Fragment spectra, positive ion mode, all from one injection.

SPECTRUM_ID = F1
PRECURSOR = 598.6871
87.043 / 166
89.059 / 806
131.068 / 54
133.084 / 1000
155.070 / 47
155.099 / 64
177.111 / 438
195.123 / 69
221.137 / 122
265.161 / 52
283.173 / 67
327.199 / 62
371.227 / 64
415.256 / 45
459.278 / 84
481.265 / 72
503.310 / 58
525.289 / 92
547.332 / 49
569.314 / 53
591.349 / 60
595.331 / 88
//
Fragments with one fitting formula: 89.059 C4H9O2+, 87.043 C4H7O2+. RT = 3.8 min

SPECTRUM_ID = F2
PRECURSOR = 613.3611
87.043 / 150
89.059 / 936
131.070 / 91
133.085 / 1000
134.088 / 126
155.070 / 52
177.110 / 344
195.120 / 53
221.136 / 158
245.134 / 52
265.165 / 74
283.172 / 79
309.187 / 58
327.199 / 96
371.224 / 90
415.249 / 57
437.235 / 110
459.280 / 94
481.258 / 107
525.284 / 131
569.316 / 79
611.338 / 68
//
Fragments with one fitting formula: 155.070 C8H11O3+, 87.043 C4H7O2+. RT = 3.8 min

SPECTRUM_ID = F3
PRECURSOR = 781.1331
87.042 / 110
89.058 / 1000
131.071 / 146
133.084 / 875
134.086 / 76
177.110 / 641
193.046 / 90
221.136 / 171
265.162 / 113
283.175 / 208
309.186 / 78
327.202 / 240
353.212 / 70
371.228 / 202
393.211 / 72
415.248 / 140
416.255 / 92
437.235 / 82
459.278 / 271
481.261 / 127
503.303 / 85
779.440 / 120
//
Fragments with one fitting formula: 131.071 C6H11O3+. RT = 3.9 min

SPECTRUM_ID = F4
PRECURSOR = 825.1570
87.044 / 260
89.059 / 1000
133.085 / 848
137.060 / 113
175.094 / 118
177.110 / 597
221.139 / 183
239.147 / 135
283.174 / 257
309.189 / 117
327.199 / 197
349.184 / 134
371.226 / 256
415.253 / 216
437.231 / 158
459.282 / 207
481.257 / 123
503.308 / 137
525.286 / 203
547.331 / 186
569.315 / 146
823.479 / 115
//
Fragments with one fitting formula: 89.059 C4H9O2+, 87.044 C4H7O2+. RT = 3.9 min

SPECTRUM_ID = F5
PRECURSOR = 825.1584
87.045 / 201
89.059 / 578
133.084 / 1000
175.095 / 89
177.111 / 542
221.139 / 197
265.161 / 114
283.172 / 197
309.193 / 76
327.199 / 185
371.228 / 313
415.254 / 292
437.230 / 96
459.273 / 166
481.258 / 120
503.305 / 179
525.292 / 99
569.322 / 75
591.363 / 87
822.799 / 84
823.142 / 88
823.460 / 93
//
Fragments with one fitting formula: 89.059 C4H9O2+, 87.045 C4H7O2+. RT = 3.9 min

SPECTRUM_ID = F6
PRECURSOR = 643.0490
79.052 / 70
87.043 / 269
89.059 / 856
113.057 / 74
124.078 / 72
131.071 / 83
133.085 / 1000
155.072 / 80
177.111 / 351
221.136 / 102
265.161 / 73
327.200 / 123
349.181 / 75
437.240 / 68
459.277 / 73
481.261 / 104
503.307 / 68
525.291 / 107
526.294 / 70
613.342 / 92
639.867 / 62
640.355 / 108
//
Fragments with one fitting formula: 131.071 C6H11O3+, 89.059 C4H9O2+, 87.043 C4H7O2+. RT = 3.9 min

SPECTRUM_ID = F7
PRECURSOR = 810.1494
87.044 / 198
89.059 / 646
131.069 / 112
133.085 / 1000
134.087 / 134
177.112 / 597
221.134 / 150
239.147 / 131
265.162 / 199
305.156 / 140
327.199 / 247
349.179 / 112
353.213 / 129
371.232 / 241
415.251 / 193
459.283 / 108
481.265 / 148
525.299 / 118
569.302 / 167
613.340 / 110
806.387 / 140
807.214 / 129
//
Fragments with one fitting formula: 89.059 C4H9O2+, 87.044 C4H7O2+. RT = 3.9 min

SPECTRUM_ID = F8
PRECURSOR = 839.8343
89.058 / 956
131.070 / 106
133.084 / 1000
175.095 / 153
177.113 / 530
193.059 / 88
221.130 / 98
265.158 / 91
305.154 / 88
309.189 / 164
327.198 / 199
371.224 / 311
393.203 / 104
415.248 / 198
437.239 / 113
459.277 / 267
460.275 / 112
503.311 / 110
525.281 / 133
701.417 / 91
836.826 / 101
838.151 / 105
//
Fragments with one fitting formula: 131.070 C6H11O3+. RT = 3.9 min

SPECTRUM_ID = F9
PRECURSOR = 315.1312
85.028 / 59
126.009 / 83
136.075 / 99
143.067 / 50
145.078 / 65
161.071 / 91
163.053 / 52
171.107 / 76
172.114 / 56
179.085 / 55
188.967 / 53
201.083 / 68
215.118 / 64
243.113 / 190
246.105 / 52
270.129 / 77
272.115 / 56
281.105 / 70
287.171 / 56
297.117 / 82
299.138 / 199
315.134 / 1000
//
Fragments with one fitting formula: 85.028 C4H5O2+. RT = 4.0 min

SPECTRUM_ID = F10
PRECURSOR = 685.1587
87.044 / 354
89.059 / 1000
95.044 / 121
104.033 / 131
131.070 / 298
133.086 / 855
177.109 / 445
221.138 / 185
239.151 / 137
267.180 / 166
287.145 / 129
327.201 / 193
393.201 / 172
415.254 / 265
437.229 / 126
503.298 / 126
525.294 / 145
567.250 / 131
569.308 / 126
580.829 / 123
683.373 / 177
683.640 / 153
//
Fragments with one fitting formula: 133.086 C6H13O3+, 89.059 C4H9O2+, 87.044 C4H7O2+. RT = 4.0 min

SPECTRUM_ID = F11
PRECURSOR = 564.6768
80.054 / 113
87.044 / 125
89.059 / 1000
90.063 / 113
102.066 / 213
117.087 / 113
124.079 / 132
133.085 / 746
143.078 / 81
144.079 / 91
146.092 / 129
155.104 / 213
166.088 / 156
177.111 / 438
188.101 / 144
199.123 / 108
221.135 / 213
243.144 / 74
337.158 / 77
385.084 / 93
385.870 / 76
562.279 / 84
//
Fragments with one fitting formula: 102.066 C3H8N3O+, 89.059 C4H9O2+, 87.044 C4H7O2+. RT = 4.0 min

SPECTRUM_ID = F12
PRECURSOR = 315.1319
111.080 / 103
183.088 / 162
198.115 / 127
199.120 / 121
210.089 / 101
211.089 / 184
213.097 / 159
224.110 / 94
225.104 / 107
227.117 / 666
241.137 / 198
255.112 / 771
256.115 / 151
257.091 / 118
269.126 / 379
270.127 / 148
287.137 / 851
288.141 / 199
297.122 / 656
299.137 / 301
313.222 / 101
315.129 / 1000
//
Formula candidates: C15H20N2NaO4+ 0.08. Mass differences fit H2O to 297.122, CO to 287.137, CH2O2 to 269.126. RT = 4.1 min

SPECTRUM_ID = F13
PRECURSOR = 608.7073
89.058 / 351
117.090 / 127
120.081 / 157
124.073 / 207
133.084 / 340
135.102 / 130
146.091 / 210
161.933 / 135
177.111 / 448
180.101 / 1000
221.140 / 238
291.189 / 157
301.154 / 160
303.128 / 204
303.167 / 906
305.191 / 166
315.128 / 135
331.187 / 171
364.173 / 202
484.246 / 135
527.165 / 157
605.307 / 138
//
Fragments with one fitting formula: 135.102 C6H15O3+, 120.081 C8H10N+. RT = 4.1 min

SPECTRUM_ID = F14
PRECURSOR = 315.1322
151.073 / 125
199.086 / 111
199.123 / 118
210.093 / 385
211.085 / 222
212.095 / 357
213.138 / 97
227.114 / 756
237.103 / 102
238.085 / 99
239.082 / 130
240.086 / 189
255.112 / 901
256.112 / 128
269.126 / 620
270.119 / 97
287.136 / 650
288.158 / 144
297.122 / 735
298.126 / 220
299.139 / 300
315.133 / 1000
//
Tentative composition C17H19N2O4+. This scan alone may not settle the call. RT = 4.1 min

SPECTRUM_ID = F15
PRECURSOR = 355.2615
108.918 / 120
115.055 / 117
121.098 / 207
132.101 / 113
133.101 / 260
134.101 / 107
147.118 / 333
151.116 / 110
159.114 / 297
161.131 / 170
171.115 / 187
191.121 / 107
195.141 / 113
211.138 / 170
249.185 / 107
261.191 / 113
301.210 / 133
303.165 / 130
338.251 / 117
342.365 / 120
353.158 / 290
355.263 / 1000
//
Fragments with one fitting formula: 133.101 C10H13+. RT = 4.1 min

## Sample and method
Source: Homo sapiens
Acquired on: maXis impact HD
Extract: 90% ethanol-water
Method: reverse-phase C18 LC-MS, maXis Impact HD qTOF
Material: stool (fecal swab)
Data set: American Gut Phase 1 - Metabolomics
